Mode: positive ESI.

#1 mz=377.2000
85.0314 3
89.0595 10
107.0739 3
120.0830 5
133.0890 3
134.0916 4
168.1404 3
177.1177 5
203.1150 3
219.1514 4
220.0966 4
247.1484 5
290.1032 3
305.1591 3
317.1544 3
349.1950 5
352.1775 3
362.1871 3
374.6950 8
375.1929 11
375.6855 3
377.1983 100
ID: Fragments with one fitting formula: 168.1404 C10H18NO+, 89.0595 C4H9O2+. No confident formula. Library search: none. Observed at 180 s.

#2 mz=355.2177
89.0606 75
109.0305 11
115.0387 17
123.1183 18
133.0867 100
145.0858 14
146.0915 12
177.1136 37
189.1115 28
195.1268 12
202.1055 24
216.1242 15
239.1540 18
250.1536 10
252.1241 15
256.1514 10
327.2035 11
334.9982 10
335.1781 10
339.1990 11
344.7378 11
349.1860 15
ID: Fragments with one fitting formula: 123.1183 C9H15+, 89.0606 C4H9O2+. No confident formula. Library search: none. Observed at 180 s.

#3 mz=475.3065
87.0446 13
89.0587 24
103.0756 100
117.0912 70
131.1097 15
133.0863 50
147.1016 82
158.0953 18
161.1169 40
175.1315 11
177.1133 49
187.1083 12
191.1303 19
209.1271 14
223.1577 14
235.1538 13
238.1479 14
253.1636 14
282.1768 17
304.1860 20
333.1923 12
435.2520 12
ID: Fragments with one fitting formula: 89.0587 C4H9O2+, 87.0446 C4H7O2+. No confident formula. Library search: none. Observed at 279 s.

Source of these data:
Organism or sample type: Homo sapiens
Instrument: maXis
Clinical group: healthy
Extract: ethanol-water 1:1
Material: facial skin swab
Method: C18 reverse phase, ESI positive, maXis
Dataset: Shiseido skin samples
MassIVE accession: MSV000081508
